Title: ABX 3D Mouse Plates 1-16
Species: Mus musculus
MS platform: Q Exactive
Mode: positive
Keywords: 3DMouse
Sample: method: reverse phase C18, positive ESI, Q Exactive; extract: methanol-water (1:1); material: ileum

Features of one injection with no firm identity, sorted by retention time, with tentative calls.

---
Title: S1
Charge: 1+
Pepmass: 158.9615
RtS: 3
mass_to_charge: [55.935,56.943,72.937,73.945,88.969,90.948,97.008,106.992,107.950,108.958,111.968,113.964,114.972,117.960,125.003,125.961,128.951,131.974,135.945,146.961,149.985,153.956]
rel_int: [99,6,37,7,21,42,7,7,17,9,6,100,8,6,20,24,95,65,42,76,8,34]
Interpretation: Reads as inorganic or metal-containing ion. Estimated probability 0.80.

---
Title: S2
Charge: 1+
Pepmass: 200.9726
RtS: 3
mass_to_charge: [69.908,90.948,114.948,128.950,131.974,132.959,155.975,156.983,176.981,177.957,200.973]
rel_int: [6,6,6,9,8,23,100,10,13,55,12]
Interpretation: Reads as inorganic or metal-containing ion. Estimated probability 0.80.

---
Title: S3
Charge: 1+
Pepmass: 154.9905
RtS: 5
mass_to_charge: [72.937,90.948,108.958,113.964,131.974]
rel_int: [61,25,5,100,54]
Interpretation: Reads as inorganic or metal-containing ion. Estimated probability 0.80.

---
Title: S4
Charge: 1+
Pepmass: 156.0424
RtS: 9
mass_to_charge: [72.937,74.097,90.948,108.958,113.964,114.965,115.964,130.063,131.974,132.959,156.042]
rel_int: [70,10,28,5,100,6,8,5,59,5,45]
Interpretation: Reads as inorganic or metal-containing ion. This scan alone may not settle the call. Estimated probability 0.77.

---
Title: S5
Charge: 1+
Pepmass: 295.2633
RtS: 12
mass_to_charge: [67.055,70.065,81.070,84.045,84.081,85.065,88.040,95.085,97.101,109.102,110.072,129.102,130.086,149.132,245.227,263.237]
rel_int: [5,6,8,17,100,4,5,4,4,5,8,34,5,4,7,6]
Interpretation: By mass alone: 109.102 C8H13+, 84.081 C5H10N+, 84.045 C4H6NO+, 81.070 C6H9+, 70.065 C4H8N+, 67.055 C5H7+. Possible markers: 84.081 (lysine or pipecolate immonium), 84.045 (glutamate or glutamine fragment).

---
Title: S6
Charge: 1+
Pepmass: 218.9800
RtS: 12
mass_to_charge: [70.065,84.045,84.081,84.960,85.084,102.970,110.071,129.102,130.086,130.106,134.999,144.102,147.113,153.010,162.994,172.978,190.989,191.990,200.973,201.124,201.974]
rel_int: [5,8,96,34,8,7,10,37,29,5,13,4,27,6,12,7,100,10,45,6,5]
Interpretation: Reads as inorganic or metal-containing ion. This scan alone may not settle the call. Estimated probability 0.78.

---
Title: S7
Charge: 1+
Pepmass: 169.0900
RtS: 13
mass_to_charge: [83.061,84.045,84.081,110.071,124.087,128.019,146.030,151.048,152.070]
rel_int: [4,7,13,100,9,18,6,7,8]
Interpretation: Not annotated.

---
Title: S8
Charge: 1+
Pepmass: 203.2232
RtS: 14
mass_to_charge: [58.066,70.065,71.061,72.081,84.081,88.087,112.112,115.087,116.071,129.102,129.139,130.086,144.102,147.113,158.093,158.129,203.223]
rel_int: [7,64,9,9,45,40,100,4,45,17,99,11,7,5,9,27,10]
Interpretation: [M+H]+ of C10H26N4, probably Spermine, NCCCNCCCCNCCCN. Estimated probability 0.84.
Peak formulas, by exact mass: 58.066 = C3H8N+ (loss of C7H19N3); 70.065 = C4H8N+ (loss of C6H19N3); 71.061 = C3H7N2+ (loss of C7H20N2); 72.081 = C4H10N+ (loss of C6H17N3); 84.081 = C5H10N+ (loss of C5H17N3); 88.087 = C3H10N3+ (loss of C7H17N); 129.139 = C7H17N2+ from *CCCCNCCCN; 203.223 = C10H27N4+ (precursor)
Chance of each structure for C10H26N4 [M+H]+: Spermine, NCCCNCCCCNCCCN (0.84); none of these (0.16)
